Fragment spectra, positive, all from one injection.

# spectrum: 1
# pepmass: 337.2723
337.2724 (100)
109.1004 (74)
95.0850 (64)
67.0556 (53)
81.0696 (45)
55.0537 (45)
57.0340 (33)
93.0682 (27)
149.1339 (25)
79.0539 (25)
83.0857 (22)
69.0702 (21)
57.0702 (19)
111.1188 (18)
A weak lead: MG 18:2, C21H38O4, [M+H-H2O]+. Observed at 26.3 min.
Peaks:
- 337.2724: C21H37O3+ precursor
- 109.1004: C8H13+
- 95.0850: C7H11+
- 83.0857: C6H11+
- 81.0696: C6H9+
- 79.0539: C6H7+
- 69.0702: C5H9+
- 57.0702: C4H9+
- 57.0340: C3H5O+
- 55.0537: C4H7+

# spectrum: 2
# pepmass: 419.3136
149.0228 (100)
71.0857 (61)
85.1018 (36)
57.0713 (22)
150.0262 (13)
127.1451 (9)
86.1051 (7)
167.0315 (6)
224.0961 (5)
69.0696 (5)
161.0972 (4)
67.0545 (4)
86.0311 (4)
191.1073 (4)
Likely formula C26H42O4 ([M+H]+, ion C26H43O4+). Class: Benzene and substituted derivatives. This scan alone may not settle the call. Observed at 26.3 min.
Peaks:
- 149.0228: C8H5O3+
- 85.1018: C6H13+
- 71.0857: C5H11+
- 69.0696: C5H9+
- 67.0545: C5H7+
Candidates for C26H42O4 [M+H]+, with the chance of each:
- Diisononyl phthalate, CC(C)CCCCCCOC(=O)c1ccccc1C(=O)OCCCCCCC(C)C 0.21
- bis(4,5-dimethylheptyl) benzene-1,2-dicarboxylate, CCC(C)C(C)CCCOC(=O)c1ccccc1C(=O)OCCCC(C)C(C)CC 0.09
- bis(3,4,4-trimethylhexyl) benzene-1,2-dicarboxylate, CCC(C)(C)C(C)CCOC(=O)c1ccccc1C(=O)OCCC(C)C(C)(C)CC 0.06
- CCCCC(C)CCCOC(=O)c1ccccc1C(=O)OCCCCCCC(C)C 0.05
- Octyl decyl phthalate, CCCCCCCCCCOC(=O)c1ccccc1C(=O)OCCCCCCCC 0.04
- something else 0.55

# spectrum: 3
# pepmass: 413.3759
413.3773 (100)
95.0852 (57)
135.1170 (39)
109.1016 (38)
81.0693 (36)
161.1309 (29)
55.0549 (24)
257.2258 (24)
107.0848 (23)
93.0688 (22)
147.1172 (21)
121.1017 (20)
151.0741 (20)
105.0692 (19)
Likely formula C29H48O ([M+H]+, ion C29H49O+). Observed at 26.3 min.
Peaks:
- 413.3773: C29H49O+ precursor
- 257.2258: C19H29+
- 147.1172: C11H15+
- 135.1170: C10H15+
- 121.1017: C9H13+
- 109.1016: C8H13+
- 107.0848: C8H11+
- 105.0692: C8H9+
- 95.0852: C7H11+
- 93.0688: C7H9+
- 81.0693: C6H9+
- 55.0549: C4H7+

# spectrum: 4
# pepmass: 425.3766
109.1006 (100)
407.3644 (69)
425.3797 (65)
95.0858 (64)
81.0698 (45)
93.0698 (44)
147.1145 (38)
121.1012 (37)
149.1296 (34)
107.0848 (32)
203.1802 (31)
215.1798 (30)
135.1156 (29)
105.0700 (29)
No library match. Formula: undetermined. Fragments with one fitting formula: 121.1012 C9H13+, 109.1006 C8H13+, 107.0848 C8H11+, 105.0700 C8H9+, 95.0858 C7H11+, 93.0698 C7H9+, 81.0698 C6H9+. Observed at 26.3 min.

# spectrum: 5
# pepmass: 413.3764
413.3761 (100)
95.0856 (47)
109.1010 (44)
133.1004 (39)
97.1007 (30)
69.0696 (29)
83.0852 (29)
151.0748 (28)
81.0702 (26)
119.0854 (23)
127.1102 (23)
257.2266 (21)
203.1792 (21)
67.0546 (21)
Likely formula C29H48O ([M+H]+, ion C29H49O+). Observed at 26.3 min.
Peaks:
- 413.3761: C29H49O+ precursor
- 257.2266: C19H29+
- 203.1792: C15H23+
- 133.1004: C10H13+
- 119.0854: C9H11+
- 109.1010: C8H13+
- 97.1007: C7H13+
- 95.0856: C7H11+
- 83.0852: C6H11+
- 81.0702: C6H9+
- 69.0696: C5H9+
- 67.0546: C5H7+

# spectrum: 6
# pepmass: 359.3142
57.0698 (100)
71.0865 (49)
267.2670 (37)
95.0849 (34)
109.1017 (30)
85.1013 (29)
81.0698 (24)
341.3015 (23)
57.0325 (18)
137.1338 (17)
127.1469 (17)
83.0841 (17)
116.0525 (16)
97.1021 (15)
A weak lead: MG 18:0, C21H42O4, [M+H]+. This scan alone may not settle the call. Observed at 26.3 min.
Peaks:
- 267.2670: C18H35O+ (C3H8O3 lost)
- 127.1469: C9H19+
- 109.1017: C8H13+
- 95.0849: C7H11+
- 85.1013: C6H13+
- 81.0698: C6H9+
- 57.0698: C4H9+
- 57.0325: C3H5O+

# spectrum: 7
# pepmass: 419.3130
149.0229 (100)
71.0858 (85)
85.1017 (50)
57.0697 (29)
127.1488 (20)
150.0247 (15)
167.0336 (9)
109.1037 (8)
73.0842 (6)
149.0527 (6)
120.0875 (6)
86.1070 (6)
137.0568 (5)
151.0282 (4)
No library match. Formula: undetermined. Fragments with one fitting formula: 71.0858 C5H11+, 57.0697 C4H9+. Observed at 26.3 min.

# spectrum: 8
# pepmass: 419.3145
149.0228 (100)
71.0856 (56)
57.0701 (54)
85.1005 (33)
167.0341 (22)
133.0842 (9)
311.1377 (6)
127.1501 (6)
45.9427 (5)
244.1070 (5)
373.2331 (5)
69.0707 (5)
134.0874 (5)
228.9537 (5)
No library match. Tentative formulas, best first: C26H43O4+, score 0.81. If right, neutral C26H42O4, [M+H]+. Assuming C26H43O4+: main product ions: 167.0341 C8H7O4+, 149.0228 C8H5O3+, 85.1005 C6H13+, 71.0856 C5H11+, 69.0707 C5H9+, 57.0701 C4H9+. Observed at 26.3 min.

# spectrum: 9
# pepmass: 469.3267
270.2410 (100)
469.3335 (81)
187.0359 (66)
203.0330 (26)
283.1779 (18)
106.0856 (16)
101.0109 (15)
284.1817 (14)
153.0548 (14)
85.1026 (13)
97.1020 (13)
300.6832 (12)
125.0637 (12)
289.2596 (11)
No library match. Formula: undetermined. Fragments with one fitting formula: 153.0548 C8H9O3+, 106.0856 C4H12NO2+. Observed at 26.3 min.

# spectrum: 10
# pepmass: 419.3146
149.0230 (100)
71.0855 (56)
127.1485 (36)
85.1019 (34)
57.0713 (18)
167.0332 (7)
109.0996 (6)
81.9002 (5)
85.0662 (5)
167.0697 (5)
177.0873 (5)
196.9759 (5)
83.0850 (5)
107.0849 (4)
Likely Diisononyl phthalate, CC(C)CCCCCCOC(=O)c1ccccc1C(=O)OCCCCCCC(C)C or a close isomer (C26H42O4, [M+H]+). Class: Benzene and substituted derivatives. Observed at 26.3 min.
Peaks:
- 167.0697: C9H11O3+
- 167.0332: C8H7O4+
- 149.0230: C8H5O3+
- 127.1485: C9H19+
- 107.0849: C8H11+
- 85.1019: C6H13+
- 83.0850: C6H11+
- 71.0855: C5H11+
Candidates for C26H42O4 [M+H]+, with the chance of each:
- Diisononyl phthalate, CC(C)CCCCCCOC(=O)c1ccccc1C(=O)OCCCCCCC(C)C 0.36
- Bis(3,5,5-trimethylhexyl) phthalate, CC(CCOC(=O)c1ccccc1C(=O)OCCC(C)CC(C)(C)C)CC(C)(C)C 0.08
- something else 0.56

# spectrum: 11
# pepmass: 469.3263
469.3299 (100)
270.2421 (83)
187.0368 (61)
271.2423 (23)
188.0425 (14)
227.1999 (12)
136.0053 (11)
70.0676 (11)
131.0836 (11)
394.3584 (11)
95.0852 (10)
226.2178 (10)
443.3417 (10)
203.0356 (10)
Composition C28H46NaO4+; not identified further. Another ion of the same compound would help confirm this. Observed at 26.3 min.

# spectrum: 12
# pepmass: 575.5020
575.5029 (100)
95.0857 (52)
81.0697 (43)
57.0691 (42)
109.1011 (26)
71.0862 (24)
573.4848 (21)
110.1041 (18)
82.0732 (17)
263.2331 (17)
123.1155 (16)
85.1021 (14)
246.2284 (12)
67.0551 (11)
Composition C37H67O4+; not identified further. Observed at 26.3 min.

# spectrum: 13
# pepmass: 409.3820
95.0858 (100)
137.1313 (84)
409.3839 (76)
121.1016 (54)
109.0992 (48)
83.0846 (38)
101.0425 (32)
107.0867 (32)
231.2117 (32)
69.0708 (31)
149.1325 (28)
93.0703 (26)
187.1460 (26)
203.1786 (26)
Best ion formula, uncertain: C30H49+. Observed at 26.3 min.

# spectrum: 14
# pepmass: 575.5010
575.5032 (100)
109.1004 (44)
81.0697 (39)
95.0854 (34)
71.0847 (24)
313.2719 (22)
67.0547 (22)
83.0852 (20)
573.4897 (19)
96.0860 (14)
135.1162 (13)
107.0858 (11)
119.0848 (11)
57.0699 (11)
Likely formula C37H68O5 ([M+H-H2O]+, ion C37H67O4+). Class: Glycerolipids. Observed at 26.4 min.
Peaks:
- 575.5032: C37H67O4+ precursor
- 313.2719: C19H37O3+
- 135.1162: C10H15+
- 119.0848: C9H11+
- 109.1004: C8H13+
- 107.0858: C8H11+
- 95.0854: C7H11+
- 83.0852: C6H11+
- 81.0697: C6H9+
- 71.0847: C5H11+
- 67.0547: C5H7+
- 57.0699: C4H9+

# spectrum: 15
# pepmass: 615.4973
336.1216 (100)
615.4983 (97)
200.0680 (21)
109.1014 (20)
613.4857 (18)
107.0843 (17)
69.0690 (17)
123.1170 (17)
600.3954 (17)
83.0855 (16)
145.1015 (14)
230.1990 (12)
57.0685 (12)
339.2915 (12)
Composition C39H67O5+; not identified further. This scan alone may not settle the call. Observed at 26.4 min.

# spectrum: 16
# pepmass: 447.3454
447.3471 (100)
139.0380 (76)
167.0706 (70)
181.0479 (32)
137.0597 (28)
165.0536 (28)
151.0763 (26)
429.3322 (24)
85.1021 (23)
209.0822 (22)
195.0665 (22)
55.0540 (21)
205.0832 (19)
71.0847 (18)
Likely formula C28H46O4 ([M+H]+, ion C28H47O4+). Observed at 26.4 min.

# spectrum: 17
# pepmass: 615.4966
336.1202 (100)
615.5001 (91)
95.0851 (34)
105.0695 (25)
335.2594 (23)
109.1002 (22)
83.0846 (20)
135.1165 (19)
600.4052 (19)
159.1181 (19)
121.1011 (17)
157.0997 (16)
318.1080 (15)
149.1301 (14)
Composition C39H67O5+; not identified further. Observed at 26.4 min.

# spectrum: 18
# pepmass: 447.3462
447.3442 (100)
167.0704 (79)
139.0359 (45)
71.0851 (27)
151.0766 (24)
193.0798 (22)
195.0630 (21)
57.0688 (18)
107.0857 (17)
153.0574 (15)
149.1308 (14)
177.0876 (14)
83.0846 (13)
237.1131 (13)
Composition C28H47O4+; not identified further. This scan alone may not settle the call. Observed at 26.4 min.

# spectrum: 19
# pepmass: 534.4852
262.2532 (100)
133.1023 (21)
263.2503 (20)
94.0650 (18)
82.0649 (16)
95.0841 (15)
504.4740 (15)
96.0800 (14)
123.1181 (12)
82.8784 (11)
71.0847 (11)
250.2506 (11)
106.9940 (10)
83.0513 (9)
A weak lead: Cer 34:3;O2, C34H63NO3, [M+H]+. Observed at 26.4 min.
Peaks:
- 262.2532: C18H32N+
- 96.0800: C6H10N+
- 94.0650: C6H8N+
- 82.0649: C5H8N+
- 71.0847: C5H11+

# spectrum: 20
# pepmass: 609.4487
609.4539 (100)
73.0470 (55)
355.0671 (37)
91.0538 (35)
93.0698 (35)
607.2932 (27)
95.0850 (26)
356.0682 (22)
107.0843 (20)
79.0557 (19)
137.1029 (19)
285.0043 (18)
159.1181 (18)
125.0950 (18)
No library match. Formula: undetermined. Fragments with one fitting formula: 95.0850 C7H11+, 93.0698 C7H9+, 91.0538 C7H7+. Often a marker: 91.0538 (benzyl or tropylium); isomers are possible. Observed at 26.4 min.

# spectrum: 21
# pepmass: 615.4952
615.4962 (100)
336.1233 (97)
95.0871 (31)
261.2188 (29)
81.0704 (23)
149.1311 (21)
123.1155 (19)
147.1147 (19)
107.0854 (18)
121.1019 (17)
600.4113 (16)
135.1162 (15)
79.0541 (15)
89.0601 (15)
Best ion formula, uncertain: C39H67O5+. Observed at 26.4 min.

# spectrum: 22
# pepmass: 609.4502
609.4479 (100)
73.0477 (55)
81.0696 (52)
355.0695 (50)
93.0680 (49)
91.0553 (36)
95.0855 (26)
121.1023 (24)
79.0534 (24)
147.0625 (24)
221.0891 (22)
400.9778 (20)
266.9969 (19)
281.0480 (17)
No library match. Formula: undetermined. Fragments with one fitting formula: 95.0855 C7H11+, 81.0696 C6H9+. Observed at 26.4 min.

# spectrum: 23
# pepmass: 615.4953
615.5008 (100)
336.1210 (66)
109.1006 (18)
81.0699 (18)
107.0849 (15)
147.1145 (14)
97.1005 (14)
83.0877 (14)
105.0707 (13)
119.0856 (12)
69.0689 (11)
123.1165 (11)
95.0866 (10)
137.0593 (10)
Best ion formula, uncertain: C39H67O5+. Observed at 26.4 min.

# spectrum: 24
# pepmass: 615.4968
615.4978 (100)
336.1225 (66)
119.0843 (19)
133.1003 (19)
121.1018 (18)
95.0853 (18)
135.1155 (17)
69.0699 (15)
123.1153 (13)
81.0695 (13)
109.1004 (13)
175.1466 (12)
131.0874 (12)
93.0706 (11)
Composition C39H67O5+; not identified further. Observed at 26.4 min.

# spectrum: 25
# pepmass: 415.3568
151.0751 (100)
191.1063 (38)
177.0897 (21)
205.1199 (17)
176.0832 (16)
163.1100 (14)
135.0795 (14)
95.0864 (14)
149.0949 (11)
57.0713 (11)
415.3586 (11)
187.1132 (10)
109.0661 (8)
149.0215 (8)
Composition C28H47O2+; not identified further. This scan alone may not settle the call. Observed at 26.4 min.
Peaks:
- 415.3586: C28H47O2+ precursor
- 191.1063: C12H15O2+
- 177.0897: C11H13O2+
- 176.0832: C11H12O2+•
- 151.0751: C9H11O2+
- 149.0949: C10H13O+
- 135.0795: C9H11O+
Candidates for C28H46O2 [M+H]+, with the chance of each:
- dehydro-gamma-tocopherol, Cc1c(O)cc2c(c1C)OC(C)(CCCC(C)CCCC(C)CCCC(C)C)C=C2 0.11
- CC(=CCCC1(C)CCc2cc(O)c(C)c(C)c2O1)CCCC(C)CCCC(C)C 0.10
- CC(C)=CCCC(C)CCCC(C)CCCC1(C)CCc2cc(O)c(C)c(C)c2O1 0.09
- CC(=CCCC(C)CCCC1(C)CCc2cc(O)c(C)c(C)c2O1)CCCC(C)C 0.07
- CC(=CCCC(C)CCCC1(C)CCc2c(C)c(O)cc(C)c2O1)CCCC(C)C 0.05
- something else 0.58

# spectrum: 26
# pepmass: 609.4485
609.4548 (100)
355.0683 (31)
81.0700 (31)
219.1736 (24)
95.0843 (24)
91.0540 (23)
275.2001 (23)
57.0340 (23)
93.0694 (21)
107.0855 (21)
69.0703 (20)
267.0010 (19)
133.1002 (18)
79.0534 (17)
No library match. Formula: undetermined. Fragments with one fitting formula: 107.0855 C8H11+, 93.0694 C7H9+, 91.0540 C7H7+, 81.0700 C6H9+, 79.0534 C6H7+, 69.0703 C5H9+, 57.0340 C3H5O+. Often a marker: 91.0540 (benzyl or tropylium); isomers are possible. Observed at 26.5 min.

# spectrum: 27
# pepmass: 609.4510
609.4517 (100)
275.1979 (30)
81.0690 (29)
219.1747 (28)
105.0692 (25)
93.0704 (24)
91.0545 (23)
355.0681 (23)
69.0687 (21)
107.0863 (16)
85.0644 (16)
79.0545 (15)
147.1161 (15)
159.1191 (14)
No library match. Formula: undetermined. Fragments with one fitting formula: 147.1161 C11H15+, 105.0692 C8H9+, 91.0545 C7H7+, 85.0644 C5H9O+, 79.0545 C6H7+. Often a marker: 91.0545 (benzyl or tropylium); isomers are possible. Observed at 26.5 min.

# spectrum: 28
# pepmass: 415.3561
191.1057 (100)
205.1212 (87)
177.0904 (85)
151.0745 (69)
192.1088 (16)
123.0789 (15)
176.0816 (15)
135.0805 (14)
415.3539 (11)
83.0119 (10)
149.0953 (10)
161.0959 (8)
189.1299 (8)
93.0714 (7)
Best ion formula, uncertain: C28H47O2+. Observed at 26.5 min.
Peaks:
- 415.3539: C28H47O2+ precursor
- 205.1212: C13H17O2+
- 191.1057: C12H15O2+
- 177.0904: C11H13O2+
- 161.0959: C11H13O+
- 151.0745: C9H11O2+
- 149.0953: C10H13O+
- 135.0805: C9H11O+
- 83.0119: C4H3O2+
Candidates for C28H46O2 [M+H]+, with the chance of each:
- CC(=CCC1=CC(=O)C(C)=C(C)C1=O)CCCC(C)CCCC(C)CCCC(C)C 0.15
- CC(C)=CCCC(C)CCCC(C)CCCC1(C)CCc2cc(O)c(C)c(C)c2O1 0.08
- something else 0.77

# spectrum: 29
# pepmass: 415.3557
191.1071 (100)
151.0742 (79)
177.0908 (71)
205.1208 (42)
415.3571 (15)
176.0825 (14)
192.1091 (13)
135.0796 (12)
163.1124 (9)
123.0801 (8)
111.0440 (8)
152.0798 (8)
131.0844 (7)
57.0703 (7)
Best ion formula, uncertain: C28H47O2+. Observed at 26.5 min.
Peaks:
- 415.3571: C28H47O2+ precursor
- 191.1071: C12H15O2+
- 177.0908: C11H13O2+
- 176.0825: C11H12O2+•
- 163.1124: C11H15O+
- 151.0742: C9H11O2+
- 135.0796: C9H11O+
- 131.0844: C10H11+
- 123.0801: C8H11O+
- 111.0440: C6H7O2+
- 57.0703: C4H9+
Candidates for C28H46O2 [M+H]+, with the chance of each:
- CC(=CCC1=CC(=O)C(C)=C(C)C1=O)CCCC(C)CCCC(C)CCCC(C)C 0.15
- CC(C)=CCCC(C)CCCC(C)CCCC1(C)CCc2cc(O)c(C)c(C)c2O1 0.08
- something else 0.77

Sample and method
Organism or sample type: Nepenthes x ventrata
Acquired on: Bruker Daltonics maXis series
Study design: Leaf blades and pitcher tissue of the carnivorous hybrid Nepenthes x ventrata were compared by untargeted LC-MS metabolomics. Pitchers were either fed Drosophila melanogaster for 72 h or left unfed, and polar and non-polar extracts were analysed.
Preparation in this study: Tissue powder extracted with MeOH:ammonium acetate buffer (polar) or MTBE:MeOH:water (lipid); UPLC-ESI-qTOF (Bruker maXis), positive mode, data-dependent MS/MS; polar extracts injected concentrated and 1:10 diluted.
Material: leaf blade
Time: 72 h
Extract: polar (methanol buffer)
Treatment: fed Drosophila melanogaster
Method: concentrated injection, positive mode
Project: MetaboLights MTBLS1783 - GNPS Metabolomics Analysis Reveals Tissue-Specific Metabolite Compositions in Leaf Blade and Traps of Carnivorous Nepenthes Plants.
